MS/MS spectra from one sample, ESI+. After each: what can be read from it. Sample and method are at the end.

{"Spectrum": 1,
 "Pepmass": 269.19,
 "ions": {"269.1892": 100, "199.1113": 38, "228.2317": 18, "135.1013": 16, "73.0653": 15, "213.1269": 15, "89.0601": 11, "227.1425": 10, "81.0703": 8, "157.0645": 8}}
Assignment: Small ions: 135.1013 C6H15O3+. It comes off at 2532 s.

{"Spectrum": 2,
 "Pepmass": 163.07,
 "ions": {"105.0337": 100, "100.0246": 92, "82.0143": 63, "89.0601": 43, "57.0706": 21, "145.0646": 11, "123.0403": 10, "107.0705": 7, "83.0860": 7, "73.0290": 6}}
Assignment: Small ions: 107.0705 C4H11O3+. It comes off at 2533 s.

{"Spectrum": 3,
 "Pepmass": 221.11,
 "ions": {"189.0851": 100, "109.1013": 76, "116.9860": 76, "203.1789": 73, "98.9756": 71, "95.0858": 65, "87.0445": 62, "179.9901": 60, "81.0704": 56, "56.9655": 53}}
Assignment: Small ions: 109.1013 C8H13+, 95.0858 C7H11+. It comes off at 2537 s.

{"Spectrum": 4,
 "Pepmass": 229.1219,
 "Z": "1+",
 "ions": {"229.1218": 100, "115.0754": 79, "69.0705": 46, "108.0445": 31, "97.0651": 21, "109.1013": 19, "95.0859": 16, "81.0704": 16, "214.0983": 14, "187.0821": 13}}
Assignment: Small ions: 115.0754 C6H11O2+, 109.1013 C8H13+, 97.0651 C6H9O+, 95.0859 C7H11+. It comes off at 2539 s.

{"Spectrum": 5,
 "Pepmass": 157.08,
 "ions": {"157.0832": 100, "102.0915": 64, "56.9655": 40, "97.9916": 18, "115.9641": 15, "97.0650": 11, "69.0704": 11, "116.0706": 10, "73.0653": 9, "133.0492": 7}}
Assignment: No confident match or formula. It comes off at 2541 s.

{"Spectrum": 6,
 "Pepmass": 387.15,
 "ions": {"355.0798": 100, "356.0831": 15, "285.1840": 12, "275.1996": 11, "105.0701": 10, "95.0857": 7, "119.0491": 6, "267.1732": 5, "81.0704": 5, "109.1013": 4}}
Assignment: Small ions: 105.0701 C8H9+, 95.0857 C7H11+. It comes off at 2548 s.

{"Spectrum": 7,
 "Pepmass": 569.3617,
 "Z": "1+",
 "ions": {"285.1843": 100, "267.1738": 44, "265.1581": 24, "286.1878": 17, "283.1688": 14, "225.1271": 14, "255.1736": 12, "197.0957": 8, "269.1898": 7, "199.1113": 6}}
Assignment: Possibly a dimer of the ion at 285.1843. It comes off at 2552 s.

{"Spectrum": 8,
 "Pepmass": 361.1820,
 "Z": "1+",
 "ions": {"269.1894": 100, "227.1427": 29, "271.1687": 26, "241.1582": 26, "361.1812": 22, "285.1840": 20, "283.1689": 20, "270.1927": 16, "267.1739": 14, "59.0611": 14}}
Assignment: Not annotated. It comes off at 2557 s.

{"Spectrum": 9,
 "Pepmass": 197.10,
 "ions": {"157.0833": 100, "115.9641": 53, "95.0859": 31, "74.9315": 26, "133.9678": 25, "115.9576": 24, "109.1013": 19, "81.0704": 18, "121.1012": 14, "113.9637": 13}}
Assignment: Small ions: 109.1013 C8H13+, 95.0859 C7H11+. It comes off at 2557 s.

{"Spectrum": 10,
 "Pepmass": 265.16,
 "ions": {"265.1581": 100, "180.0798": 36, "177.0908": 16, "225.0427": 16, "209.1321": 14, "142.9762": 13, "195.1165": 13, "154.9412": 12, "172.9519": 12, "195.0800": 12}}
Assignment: No confident match or formula. It comes off at 2561 s.

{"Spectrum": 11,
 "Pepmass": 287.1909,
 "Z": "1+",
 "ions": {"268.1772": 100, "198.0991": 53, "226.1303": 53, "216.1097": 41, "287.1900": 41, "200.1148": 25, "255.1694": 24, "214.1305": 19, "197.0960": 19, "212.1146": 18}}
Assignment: Not annotated. It comes off at 2563 s.

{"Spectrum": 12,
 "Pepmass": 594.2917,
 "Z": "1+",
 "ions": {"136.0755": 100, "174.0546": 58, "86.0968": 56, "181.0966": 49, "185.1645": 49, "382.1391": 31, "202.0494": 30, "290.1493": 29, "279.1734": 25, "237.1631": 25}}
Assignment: Small ions: 136.0755 C8H10NO+, 86.0968 C5H12N+. Often a marker: 136.0755 (tyrosine immonium), 86.0968 (leucine or isoleucine immonium); isomers are possible. It comes off at 2568 s.

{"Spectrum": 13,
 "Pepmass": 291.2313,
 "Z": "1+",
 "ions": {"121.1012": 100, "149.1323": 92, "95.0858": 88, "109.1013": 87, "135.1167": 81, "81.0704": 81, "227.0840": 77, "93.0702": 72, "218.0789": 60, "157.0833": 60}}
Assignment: Small ions: 149.1323 C11H17+, 135.1167 C10H15+, 109.1013 C8H13+, 95.0858 C7H11+, 93.0702 C7H9+. It comes off at 2569 s.

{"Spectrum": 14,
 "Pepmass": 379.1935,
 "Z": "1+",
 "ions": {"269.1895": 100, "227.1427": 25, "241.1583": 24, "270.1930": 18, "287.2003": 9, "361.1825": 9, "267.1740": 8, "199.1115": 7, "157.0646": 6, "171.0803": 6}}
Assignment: Unassigned. It comes off at 2571 s.

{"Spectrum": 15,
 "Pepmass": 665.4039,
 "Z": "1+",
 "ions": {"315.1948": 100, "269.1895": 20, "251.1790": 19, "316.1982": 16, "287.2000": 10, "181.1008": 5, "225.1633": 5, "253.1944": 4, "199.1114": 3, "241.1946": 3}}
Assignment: Unknown. It comes off at 2571 s.

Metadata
Sample origin: Aspergillus wentii
Acquired on: Q Exactive
Data set: FAC-MS A terreus
Repository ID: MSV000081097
